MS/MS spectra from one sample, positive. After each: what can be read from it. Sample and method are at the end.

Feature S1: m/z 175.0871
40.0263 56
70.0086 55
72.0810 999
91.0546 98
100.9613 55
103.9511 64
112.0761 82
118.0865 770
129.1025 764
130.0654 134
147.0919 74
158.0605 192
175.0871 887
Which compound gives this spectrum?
Tentative composition C10H11N2O+. A better scan would help confirm this. Collision energy 30.

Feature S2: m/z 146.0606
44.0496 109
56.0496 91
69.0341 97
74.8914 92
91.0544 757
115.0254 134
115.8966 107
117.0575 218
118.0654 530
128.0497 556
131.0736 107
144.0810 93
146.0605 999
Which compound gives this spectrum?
Tentative composition C9H8NO+. Estimated probability 0.79. Collision energy 80.
Peaks:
m/z 146.0605 C9H8NO+ (precursor)
m/z 128.0497 C9H6N+ loss of H2O
m/z 118.0654 C8H8N+ loss of CO
m/z 117.0575 C8H7N+•
m/z 91.0544 C7H7+ loss of C2HNO
m/z 69.0341 C4H5O+ loss of C5H3N

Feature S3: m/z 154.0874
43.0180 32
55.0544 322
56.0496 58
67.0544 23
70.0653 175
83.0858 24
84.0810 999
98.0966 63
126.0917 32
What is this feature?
The ion is C8H12NO2+. Estimated probability 0.92. Collision energy 80.
Peaks:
m/z 98.0966 C6H12N+ loss of C2O2
m/z 84.0810 C5H10N+ loss of C3H2O2
m/z 70.0653 C4H8N+ loss of C4H4O2
m/z 56.0496 C3H6N+ loss of C5H6O2
m/z 55.0544 C4H7+ loss of C4H5NO2
Structure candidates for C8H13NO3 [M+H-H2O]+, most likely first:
1-acetylpiperidine-2-carboxylic acid, CC(=O)N1CCCCC1C(=O)O, p=0.21
none of these, p=0.79

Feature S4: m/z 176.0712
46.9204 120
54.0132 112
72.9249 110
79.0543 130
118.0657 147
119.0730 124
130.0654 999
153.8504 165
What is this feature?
Ion C10H10NO2+, likely [M+H]+ of C10H9NO2; structure open. A better scan would help confirm this. Estimated probability 0.81. Collision energy 90.
Peaks:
m/z 130.0654 C9H8N+ loss of CH2O2
m/z 119.0730 C8H9N+•
m/z 118.0657 C8H8N+ loss of C2H2O2
m/z 79.0543 C6H7+ loss of C4H3NO2
Structure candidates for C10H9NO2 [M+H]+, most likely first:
Indole-3-acetic acid, O=C(O)Cc1c[nH]c2ccccc12, p=0.13
none of these, p=0.87

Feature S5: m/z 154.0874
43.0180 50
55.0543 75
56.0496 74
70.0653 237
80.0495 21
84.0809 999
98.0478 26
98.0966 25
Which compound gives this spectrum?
The ion is C8H12NO2+. Estimated probability 0.92. Collision energy 80.
Peaks:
m/z 84.0809 C5H10N+ loss of C3H2O2
m/z 70.0653 C4H8N+ loss of C4H4O2
m/z 56.0496 C3H6N+ loss of C5H6O2
m/z 55.0543 C4H7+ loss of C4H5NO2
m/z 43.0180 C2H3O+
Structure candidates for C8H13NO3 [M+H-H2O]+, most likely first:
1-acetylpiperidine-2-carboxylic acid, CC(=O)N1CCCCC1C(=O)O, p=0.21
none of these, p=0.79

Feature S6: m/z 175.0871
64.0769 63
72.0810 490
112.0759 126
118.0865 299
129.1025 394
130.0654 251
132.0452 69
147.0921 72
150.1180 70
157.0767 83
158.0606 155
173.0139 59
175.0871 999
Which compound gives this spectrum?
Tentative composition C10H11N2O+. Collision energy 30.

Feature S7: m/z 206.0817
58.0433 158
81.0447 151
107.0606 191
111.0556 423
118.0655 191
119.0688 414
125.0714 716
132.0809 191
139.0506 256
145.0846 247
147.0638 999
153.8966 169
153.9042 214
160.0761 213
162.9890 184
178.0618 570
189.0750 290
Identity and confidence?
Tentative composition C11H12NO3+. A better scan would help confirm this. Some main peaks are unassigned, so the spectrum may be mixed. Collision energy 50.

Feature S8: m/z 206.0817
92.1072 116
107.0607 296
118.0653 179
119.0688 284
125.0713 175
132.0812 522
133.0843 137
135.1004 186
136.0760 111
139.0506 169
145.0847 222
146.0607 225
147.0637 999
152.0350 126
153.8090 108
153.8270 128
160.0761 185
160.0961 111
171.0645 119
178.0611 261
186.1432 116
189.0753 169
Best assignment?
Tentative composition C11H12NO3+. Some main peaks are unassigned, so the spectrum may be mixed. Collision energy 50.

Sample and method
Source: Bacteroides uniformis
Mass spectrometer: Thermo Orbitrap Exploris 480
Medium: tryptic soy broth
Material: culture supernatant
Strain: strain E4
Sample: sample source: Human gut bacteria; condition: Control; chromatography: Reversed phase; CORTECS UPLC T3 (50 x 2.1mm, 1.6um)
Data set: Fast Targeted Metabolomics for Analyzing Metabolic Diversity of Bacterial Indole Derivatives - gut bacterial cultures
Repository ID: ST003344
